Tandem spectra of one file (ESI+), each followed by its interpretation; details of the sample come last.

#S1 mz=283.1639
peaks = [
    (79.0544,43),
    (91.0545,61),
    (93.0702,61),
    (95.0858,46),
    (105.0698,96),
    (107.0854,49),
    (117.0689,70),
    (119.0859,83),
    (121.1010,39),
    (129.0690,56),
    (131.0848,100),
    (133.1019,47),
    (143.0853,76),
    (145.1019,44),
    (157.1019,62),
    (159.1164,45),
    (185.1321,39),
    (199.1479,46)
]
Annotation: Small ions: 131.0848 C10H11+, 119.0859 C9H11+, 107.0854 C8H11+, 105.0698 C8H9+, 95.0858 C7H11+, 93.0702 C7H9+, 91.0545 C7H7+, 79.0544 C6H7+. No confident formula. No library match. Eluted at 3.7 min.

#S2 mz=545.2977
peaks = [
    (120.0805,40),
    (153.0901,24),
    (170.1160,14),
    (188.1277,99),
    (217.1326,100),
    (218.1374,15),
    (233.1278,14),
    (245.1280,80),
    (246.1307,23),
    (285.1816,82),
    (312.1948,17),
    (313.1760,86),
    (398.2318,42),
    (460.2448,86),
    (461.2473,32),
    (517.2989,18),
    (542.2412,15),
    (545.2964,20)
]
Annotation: Tentatively Koshidacin B, CC1(C)NC(=O)C(CCCCCC(=O)C(O)CO)NC(=O)C2CCCN2C(=O)C(Cc2ccccc2)NC1=O or a related isomer (C28H40N4O7, [M+H]+). Class: Carboxylic acids and derivatives. Estimated probability 0.57. Eluted at 3.6 min.
Chance of each structure for C28H40N4O7 [M+H]+: Koshidacin B, CC1(C)NC(=O)C(CCCCCC(=O)C(O)CO)NC(=O)C2CCCN2C(=O)C(Cc2ccccc2)NC1=O 0.57; something else 0.43

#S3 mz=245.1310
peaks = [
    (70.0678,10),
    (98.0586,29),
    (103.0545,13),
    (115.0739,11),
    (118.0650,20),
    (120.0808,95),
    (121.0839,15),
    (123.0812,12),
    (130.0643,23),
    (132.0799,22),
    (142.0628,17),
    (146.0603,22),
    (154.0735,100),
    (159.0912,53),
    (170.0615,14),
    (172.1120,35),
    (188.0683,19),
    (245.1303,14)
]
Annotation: Small ions: 103.0545 C8H7+. Tentative formulas, best first: C11H21N2O2S+ (score 0.08, explains 45%). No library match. Eluted at 2.9 min.

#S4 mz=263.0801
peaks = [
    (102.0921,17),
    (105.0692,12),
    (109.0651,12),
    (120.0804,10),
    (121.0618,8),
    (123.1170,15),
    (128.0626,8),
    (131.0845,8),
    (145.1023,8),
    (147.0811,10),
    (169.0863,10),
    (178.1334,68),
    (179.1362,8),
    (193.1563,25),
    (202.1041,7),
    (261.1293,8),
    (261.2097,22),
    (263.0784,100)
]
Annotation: Composition C14H12N2NaO2+; not identified further. This ion alone may not settle the call. Eluted at 2.6 min.

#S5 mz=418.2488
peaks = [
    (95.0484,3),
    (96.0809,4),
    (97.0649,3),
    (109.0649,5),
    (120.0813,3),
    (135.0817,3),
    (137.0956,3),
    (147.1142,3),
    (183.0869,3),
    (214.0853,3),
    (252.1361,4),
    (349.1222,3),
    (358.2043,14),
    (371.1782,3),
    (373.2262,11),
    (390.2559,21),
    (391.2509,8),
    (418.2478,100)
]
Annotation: Precursor loses CH3NO to 373.2262. Composition C26H32N3O2+; not identified further. This scan alone may not settle the call. Eluted at 3.6 min.

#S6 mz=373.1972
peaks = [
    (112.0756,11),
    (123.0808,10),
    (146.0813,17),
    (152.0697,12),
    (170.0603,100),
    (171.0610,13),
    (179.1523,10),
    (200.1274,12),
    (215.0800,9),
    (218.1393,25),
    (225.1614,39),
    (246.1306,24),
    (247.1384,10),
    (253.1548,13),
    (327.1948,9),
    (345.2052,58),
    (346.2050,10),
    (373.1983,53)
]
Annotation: Likely formula C17H28N2O7 ([M+H]+, ion C17H29N2O7+). This scan alone may not settle the call. Estimated probability 0.79. Eluted at 3.1 min.

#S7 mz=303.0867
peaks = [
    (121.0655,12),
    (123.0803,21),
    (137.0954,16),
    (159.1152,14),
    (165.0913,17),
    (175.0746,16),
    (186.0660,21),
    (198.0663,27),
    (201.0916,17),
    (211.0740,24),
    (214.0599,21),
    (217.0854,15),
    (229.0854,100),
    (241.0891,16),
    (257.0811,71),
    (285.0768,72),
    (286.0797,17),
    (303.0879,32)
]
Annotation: Precursor loses CH2O2 to 257.0811, C2H2O3 to 229.0854, C3H2O3 to 217.0854. Composition C16H15O6+; not identified further. Eluted at 3.5 min.

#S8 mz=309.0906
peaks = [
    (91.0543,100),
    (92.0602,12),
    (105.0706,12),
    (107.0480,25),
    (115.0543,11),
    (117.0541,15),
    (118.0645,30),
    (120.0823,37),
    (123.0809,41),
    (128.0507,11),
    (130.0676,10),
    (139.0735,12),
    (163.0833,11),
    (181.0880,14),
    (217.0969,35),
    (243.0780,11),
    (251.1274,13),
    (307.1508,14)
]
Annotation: Ion formula probably C14H17N2O4S+. Estimated probability 0.55. Eluted at 3.5 min.

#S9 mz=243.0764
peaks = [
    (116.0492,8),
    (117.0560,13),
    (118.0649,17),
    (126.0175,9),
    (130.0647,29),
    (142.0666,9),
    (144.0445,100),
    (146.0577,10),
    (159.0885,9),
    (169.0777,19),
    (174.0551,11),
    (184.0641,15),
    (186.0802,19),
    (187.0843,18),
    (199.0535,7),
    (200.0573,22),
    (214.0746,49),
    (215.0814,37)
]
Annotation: Precursor loses CO to 215.0814. Small ions: 130.0647 C9H8N+, 118.0649 C8H8N+, 116.0492 C8H6N+. No confident formula. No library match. Eluted at 3.5 min.

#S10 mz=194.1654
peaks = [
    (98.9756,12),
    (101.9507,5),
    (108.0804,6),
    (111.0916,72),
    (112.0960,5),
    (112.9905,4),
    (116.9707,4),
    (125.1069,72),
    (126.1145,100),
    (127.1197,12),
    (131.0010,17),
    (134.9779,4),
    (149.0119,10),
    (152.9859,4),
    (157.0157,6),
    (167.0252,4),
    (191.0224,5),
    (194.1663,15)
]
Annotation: Ion formula probably C11H20N3+. This spectrum alone may not be enough to confirm it. Estimated probability 0.83. Eluted at 0.2 min.

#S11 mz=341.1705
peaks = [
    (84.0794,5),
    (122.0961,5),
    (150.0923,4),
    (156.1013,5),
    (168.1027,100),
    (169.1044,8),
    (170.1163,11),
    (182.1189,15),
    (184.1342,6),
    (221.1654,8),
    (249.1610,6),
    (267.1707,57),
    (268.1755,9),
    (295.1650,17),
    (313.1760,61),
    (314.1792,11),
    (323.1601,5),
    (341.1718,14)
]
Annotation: Precursor loses CO to 313.1760, CH2O2 to 295.1650, C2H2O3 to 267.1707. No confident formula. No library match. Eluted at 3.6 min.

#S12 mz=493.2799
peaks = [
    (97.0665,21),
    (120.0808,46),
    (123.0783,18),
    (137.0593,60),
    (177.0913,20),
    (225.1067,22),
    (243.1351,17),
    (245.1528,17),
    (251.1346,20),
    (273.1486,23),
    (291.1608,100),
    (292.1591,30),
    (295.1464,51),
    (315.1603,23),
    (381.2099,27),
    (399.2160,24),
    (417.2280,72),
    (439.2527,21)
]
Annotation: Small ions: 120.0808 C8H10N+. No confident formula. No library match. Eluted at 3.4 min.

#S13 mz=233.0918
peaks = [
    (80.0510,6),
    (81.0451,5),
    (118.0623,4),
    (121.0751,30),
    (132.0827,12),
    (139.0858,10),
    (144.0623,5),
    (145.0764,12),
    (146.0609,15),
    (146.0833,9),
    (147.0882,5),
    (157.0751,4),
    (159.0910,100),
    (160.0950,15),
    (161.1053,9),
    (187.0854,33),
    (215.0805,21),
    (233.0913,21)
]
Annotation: Precursor loses H2O to 215.0805, CH2O2 to 187.0854, C2H2O3 to 159.0910. Likely formula C12H12N2O3 ([M+H]+, ion C12H13N2O3+). Estimated probability 0.81. Eluted at 2.9 min.

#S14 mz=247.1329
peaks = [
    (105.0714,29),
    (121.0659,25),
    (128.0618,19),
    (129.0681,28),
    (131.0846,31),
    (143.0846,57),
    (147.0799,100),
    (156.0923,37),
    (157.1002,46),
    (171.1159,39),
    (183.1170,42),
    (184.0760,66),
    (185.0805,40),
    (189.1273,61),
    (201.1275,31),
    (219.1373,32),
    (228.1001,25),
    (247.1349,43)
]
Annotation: Precursor loses CO to 219.1373, CH2O2 to 201.1275, CH2O2 + H2O to 183.1170. Small ions: 171.1159 C13H15+. No confident formula. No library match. Eluted at 3.5 min.

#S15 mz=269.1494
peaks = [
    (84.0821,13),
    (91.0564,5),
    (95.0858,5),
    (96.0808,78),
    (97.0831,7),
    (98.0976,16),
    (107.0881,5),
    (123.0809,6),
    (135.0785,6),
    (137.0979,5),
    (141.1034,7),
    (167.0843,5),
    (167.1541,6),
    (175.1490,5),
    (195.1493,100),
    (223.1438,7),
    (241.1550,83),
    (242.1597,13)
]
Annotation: Precursor loses CO to 241.1550, C2H2O3 to 195.1493. Ion formula probably C13H21N2O4+. Estimated probability 0.64. Eluted at 3.5 min.

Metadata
Source: Pyrenochaetopsis leptospora
Acquired on: impact HD
Preparation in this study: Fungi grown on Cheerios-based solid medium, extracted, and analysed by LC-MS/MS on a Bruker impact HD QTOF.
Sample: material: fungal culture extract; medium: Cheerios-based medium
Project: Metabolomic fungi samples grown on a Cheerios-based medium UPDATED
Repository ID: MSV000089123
